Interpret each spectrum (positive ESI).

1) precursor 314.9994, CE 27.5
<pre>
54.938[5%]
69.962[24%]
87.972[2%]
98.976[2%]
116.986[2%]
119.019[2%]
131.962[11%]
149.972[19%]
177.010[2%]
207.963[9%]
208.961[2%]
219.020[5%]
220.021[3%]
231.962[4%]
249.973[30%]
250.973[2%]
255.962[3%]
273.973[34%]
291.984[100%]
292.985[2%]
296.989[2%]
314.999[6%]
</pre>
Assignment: Likely inorganic or metal-containing ion. (p = 0.80).

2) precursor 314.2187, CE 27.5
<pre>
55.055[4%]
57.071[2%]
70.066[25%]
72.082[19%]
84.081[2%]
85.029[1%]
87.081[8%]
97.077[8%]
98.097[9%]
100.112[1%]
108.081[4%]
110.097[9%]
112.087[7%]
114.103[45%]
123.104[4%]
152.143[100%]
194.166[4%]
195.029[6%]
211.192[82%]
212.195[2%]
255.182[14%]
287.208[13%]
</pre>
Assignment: Tentative composition C14H28N5O3+. The call may need more than this one scan. (p = 0.67).
Peak assignments: 287.208 C13H27N4O3+ (HCN lost); 255.182 C12H23N4O2+ (C2H5NO lost); 211.192 C11H23N4+ (C3H5NO3 lost); 194.166 C11H20N3+ (C3H8N2O3 lost); 152.143 C10H18N+ (C4H10N4O3 lost); 114.103 C5H12N3+; 112.087 C5H10N3+; 110.097 C7H12N+; 108.081 C7H10N+; 98.097 C6H12N+; 97.077 C5H9N2+; 87.081 C5H11O+; 72.082 C4H10N+; 70.066 C4H8N+

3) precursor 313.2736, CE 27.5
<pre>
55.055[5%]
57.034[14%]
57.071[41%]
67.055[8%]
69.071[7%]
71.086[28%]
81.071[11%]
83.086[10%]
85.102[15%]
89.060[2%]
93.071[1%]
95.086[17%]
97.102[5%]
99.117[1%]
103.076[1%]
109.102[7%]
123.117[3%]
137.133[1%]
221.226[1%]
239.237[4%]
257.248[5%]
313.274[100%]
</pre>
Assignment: Likely the lipid MG 16:0 (C19H38O4, [M+H-H2O]+). (p = 0.84).
Peak assignments: 313.274 C19H37O3+ (precursor); 257.248 C16H33O2+ (C3H4O lost); 239.237 C16H31O+ (C3H6O2 lost); 123.117 C9H15+ (C10H22O3 lost); 109.102 C8H13+; 97.102 C7H13+; 95.086 C7H11+; 85.102 C6H13+; 83.086 C6H11+; 81.071 C6H9+; 71.086 C5H11+; 69.071 C5H9+; 67.055 C5H7+; 57.071 C4H9+; 57.034 C3H5O+; 55.055 C4H7+

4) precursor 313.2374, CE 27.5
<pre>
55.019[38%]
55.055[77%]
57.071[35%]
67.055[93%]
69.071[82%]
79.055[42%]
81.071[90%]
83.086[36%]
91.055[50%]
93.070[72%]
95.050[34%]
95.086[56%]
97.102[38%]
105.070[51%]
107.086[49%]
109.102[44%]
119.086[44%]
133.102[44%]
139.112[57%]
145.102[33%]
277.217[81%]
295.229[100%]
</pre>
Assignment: Ion formula C18H33O4+; adduct and structure open. (p = 1.00).
Peak assignments: 277.217 C18H29O2+ (2 H2O lost); 145.102 C11H13+ (C7H20O4 lost); 139.112 C9H15O+ (C9H18O3 lost); 133.102 C10H13+ (C8H20O4 lost); 119.086 C9H11+ (C9H22O4 lost); 109.102 C8H13+; 107.086 C8H11+; 105.070 C8H9+; 97.102 C7H13+; 95.086 C7H11+; 95.050 C6H7O+; 93.070 C7H9+; 91.055 C7H7+; 83.086 C6H11+; 81.071 C6H9+; 79.055 C6H7+; 69.071 C5H9+; 67.055 C5H7+; 57.071 C4H9+; 55.055 C4H7+; 55.019 C3H3O+

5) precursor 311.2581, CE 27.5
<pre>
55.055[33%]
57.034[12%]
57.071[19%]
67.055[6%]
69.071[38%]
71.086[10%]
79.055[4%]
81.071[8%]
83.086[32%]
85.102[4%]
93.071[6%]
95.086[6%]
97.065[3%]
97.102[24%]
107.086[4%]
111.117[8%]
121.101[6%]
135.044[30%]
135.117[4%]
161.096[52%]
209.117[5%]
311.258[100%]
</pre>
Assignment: A weak lead: MG 16:1, C19H36O4, [M+H-H2O]+. (p = 0.53).
Peak assignments: 311.258 C19H35O3+ (precursor); 161.096 C11H13O+ (C8H22O2 lost); 135.117 C10H15+ (C9H20O3 lost); 121.101 C9H13+ (C10H22O3 lost); 111.117 C8H15+; 107.086 C8H11+; 97.102 C7H13+; 97.065 C6H9O+; 95.086 C7H11+; 93.071 C7H9+; 85.102 C6H13+; 83.086 C6H11+; 81.071 C6H9+; 79.055 C6H7+; 71.086 C5H11+; 69.071 C5H9+; 67.055 C5H7+; 57.071 C4H9+; 57.034 C3H5O+; 55.055 C4H7+

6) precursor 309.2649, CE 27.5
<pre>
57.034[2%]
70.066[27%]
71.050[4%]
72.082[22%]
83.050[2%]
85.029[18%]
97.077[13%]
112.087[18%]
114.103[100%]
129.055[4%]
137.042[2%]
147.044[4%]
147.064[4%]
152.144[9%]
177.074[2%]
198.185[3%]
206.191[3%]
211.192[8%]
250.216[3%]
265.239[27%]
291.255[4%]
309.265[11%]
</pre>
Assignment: Tentative composition C17H33N4O+. (p = 0.67).
Peak assignments: 309.265 C17H33N4O+ (precursor); 291.255 C17H31N4+ (H2O lost); 265.239 C15H29N4+ (C2H4O lost); 211.192 C11H23N4+ (C6H10O lost); 152.144 C10H18N+ (C7H15N3O lost); 114.103 C5H12N3+ (C12H21NO lost); 112.087 C5H10N3+ (C12H23NO lost); 97.077 C5H9N2+; 72.082 C4H10N+; 71.050 C4H7O+; 70.066 C4H8N+

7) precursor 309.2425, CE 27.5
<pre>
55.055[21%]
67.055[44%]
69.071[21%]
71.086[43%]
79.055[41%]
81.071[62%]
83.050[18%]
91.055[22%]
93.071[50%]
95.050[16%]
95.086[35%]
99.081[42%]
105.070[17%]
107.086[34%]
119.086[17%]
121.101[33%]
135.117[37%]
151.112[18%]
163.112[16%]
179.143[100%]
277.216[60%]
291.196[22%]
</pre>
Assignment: A weak lead: FA 18:3;O methyl ester, C19H32O3, [M+H]+. (p = 0.64).
Peak assignments: 277.216 C18H29O2+ (CH4O lost); 179.143 C12H19O+ (C7H14O2 lost); 163.112 C11H15O+ (C8H18O2 lost); 151.112 C10H15O+ (C9H18O2 lost); 135.117 C10H15+ (C9H18O3 lost); 121.101 C9H13+ (C10H20O3 lost); 119.086 C9H11+ (C10H22O3 lost); 107.086 C8H11+; 105.070 C8H9+; 99.081 C6H11O+; 95.086 C7H11+; 95.050 C6H7O+; 93.071 C7H9+; 91.055 C7H7+; 83.050 C5H7O+; 81.071 C6H9+; 79.055 C6H7+; 71.086 C5H11+; 69.071 C5H9+; 67.055 C5H7+; 55.055 C4H7+

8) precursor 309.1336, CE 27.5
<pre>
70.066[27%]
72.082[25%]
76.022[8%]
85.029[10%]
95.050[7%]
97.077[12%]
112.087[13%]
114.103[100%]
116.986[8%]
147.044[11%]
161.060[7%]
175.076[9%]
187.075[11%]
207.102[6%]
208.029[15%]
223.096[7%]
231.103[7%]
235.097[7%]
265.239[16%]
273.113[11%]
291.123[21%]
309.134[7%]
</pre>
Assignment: Neutral losses: H2O to 291.123, 2 H2O to 273.113. Low-mass fragments fit 114.103 C5H12N3+, 112.087 C5H10N3+, 97.077 C5H9N2+, 95.050 C6H7O+, 85.029 C4H5O2+.

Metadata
Organism listed for the study: Macadamia ternifolia
Instrument: Q Exactive
Project: Reference metabolome of Macadamia ternifolia, several tissues, redundant spectra removed
